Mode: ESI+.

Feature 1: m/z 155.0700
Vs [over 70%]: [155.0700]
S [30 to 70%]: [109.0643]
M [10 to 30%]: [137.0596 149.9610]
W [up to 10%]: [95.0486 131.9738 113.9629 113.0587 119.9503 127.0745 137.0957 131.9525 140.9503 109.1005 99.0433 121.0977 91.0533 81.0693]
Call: C8H11O3+; most likely C8H10O3 as [M+H]+. No structure assigned. Confidence 0.74. tR 15.1 min.
Peak assignments: 81.0693: C6H9+ | 91.0533: C7H7+ | 95.0486: C6H7O+ | 99.0433: C5H7O2+ | 109.0643: C7H9O+ | 113.0587: C6H9O2+ | 127.0745: C7H11O2+ | 137.0596: C8H9O2+ | 155.0700: C8H11O3+ (precursor)

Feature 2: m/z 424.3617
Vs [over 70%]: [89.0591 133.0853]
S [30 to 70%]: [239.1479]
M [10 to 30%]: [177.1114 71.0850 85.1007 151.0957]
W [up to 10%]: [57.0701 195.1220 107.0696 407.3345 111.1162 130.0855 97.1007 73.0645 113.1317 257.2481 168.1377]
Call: Likely Laureth-5, CCCCCCCCCCCCOCCOCCOCCOCCOCCO or a close isomer (C22H46O6, [M+NH4]+). Likely class: Organooxygen compounds. Confidence 0.80. tR 10.9 min.
Chance of each structure for C22H46O6 [M+NH4]+: Laureth-5, CCCCCCCCCCCCOCCOCCOCCOCCOCCO (80%) | other (20%)
Peak assignments: 57.0701: C4H9+ | 71.0850: C5H11+ | 85.1007: C6H13+ | 107.0696: C4H11O3+ | 111.1162: C8H15+ | 151.0957: C6H15O4+ | 195.1220: C8H19O5+ | 239.1479: C10H23O6+ | 407.3345: C22H47O6+

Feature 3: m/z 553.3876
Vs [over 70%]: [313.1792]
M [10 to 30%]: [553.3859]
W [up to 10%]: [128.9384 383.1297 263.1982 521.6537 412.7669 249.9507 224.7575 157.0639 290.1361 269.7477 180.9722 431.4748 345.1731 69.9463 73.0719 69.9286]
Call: Tentative composition C30H58NaO5S+. A better scan would help confirm this. Confidence 0.69. tR 12.2 min.
Chance of each structure for C30H58O5S [M+Na]+: Didodecyl 3,3'-sulphinylbispropionate, CCCCCCCCCCCCOC(=O)CC[S+]([O-])CCC(=O)OCCCCCCCCCCCC (24%) | other (76%)
Peak assignments: 157.0639: C11H9O+ | 313.1792: C15H30NaO3S+ | 553.3859: C30H58NaO5S+ (precursor)

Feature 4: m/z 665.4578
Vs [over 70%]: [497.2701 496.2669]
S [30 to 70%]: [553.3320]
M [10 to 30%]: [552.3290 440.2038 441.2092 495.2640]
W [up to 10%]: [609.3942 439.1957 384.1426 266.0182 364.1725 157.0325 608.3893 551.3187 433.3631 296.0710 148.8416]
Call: Tentative composition C42H64O4P+. What was isolated is the M+2 isotope of that ion. tR 11.0 min.

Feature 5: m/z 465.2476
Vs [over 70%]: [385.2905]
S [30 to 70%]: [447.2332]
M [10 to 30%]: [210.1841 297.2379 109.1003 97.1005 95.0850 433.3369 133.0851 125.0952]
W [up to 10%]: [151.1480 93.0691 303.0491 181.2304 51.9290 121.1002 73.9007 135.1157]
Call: Tentative composition C25H37O8+. A better scan would help confirm this. tR 10.8 min.

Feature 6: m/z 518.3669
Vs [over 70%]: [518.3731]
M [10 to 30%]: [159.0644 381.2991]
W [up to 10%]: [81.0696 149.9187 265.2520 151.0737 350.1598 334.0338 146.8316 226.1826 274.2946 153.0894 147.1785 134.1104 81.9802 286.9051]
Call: Fragments with one fitting formula: 159.0644 C7H11O4+, 81.0696 C6H9+. tR 10.8 min.

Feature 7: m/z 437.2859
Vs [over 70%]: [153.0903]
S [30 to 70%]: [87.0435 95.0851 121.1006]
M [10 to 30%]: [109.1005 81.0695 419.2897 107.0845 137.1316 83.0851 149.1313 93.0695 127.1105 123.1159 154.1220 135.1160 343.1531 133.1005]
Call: Fragments with one fitting formula: 154.1220 C9H16NO+, 153.0903 C9H13O2+, 149.1313 C11H17+, 137.1316 C10H17+, 135.1160 C10H15+, 133.1005 C10H13+, 123.1159 C9H15+, 121.1006 C9H13+, 109.1005 C8H13+, 107.0845 C8H11+, 95.0851 C7H11+, 93.0695 C7H9+, 87.0435 C4H7O2+, 83.0851 C6H11+, 81.0695 C6H9+. tR 10.8 min.

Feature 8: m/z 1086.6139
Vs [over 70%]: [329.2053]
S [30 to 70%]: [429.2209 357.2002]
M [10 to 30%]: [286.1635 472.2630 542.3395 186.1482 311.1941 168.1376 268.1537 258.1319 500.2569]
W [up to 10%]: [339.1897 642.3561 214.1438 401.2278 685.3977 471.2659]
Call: C51H88N7O18+; most likely C51H84N6O18 as [M+NH4]+. No structure assigned. Confidence 0.72. tR 10.7 min.
Peak assignments: 168.1376: C10H18NO+ | 186.1482: C10H20NO2+ | 258.1319: C12H20NO5+ | 286.1635: C14H24NO5+ | 329.2053: C16H29N2O5+ | 339.1897: C17H27N2O5+ | 357.2002: C17H29N2O6+ | 401.2278: C20H29N6O3+ | 429.2209: C20H33N2O8+ | 471.2659: C35H35O+

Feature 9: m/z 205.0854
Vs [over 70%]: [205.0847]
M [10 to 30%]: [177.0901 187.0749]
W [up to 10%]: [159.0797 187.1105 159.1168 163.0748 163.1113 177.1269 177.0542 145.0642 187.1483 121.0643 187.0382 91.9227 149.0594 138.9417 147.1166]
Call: Ion formula C12H13O3+; adduct and structure open. A better scan would help confirm this. Confidence 0.98. tR 15.1 min.
Peak assignments: 121.0643: C8H9O+ | 145.0642: C10H9O+ | 149.0594: C9H9O2+ | 159.0797: C11H11O+ | 163.0748: C10H11O2+ | 177.0542: C10H9O3+ | 177.0901: C11H13O2+ | 187.0749: C12H11O2+ | 205.0847: C12H13O3+ (precursor)

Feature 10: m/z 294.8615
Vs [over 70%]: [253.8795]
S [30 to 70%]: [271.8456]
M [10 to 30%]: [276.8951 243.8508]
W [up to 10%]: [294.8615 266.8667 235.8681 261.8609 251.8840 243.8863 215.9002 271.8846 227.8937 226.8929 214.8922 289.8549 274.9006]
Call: Reads as inorganic or metal-containing ion. Confidence 0.80. tR 14.1 min.

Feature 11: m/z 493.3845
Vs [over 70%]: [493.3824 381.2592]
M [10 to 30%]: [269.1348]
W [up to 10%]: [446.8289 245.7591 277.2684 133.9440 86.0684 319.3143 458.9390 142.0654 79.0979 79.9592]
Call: C28H54NaO5+; most likely C28H54O5 as [M+Na]+. No structure assigned. A better scan would help confirm this. Confidence 0.89. tR 12.6 min.
Peak assignments: 269.1348: C12H22NaO5+ | 381.2592: C20H38NaO5+ | 493.3824: C28H54NaO5+ (precursor)

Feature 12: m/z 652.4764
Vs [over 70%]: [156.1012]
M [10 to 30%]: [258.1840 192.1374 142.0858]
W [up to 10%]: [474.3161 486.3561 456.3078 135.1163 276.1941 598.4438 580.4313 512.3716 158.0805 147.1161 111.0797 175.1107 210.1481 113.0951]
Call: Tentative composition C37H66NO8+. Confidence 0.81. tR 10.8 min.
Peak assignments: 111.0797: C7H11O+ | 113.0951: C7H13O+ | 135.1163: C10H15+ | 142.0858: C7H12NO2+ | 147.1161: C11H15+ | 156.1012: C8H14NO2+ | 158.0805: C7H12NO3+ | 175.1107: C12H15O+ | 192.1374: C12H18NO+ | 210.1481: C12H20NO2+ | 258.1840: C17H24NO+ | 276.1941: C17H26NO2+ | 598.4438: C37H60NO5+

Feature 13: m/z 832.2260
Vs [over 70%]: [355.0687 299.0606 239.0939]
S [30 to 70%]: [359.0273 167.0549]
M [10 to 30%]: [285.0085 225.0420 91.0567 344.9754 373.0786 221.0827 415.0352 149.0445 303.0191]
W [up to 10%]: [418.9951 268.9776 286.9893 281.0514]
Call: Reads as siloxane background ion. Confidence 0.95. tR 13.4 min.

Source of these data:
Source given for the study: environmental samples
MS platform: LTQ Orbitrap Elite
Material: sea spray aerosol on filter
Title: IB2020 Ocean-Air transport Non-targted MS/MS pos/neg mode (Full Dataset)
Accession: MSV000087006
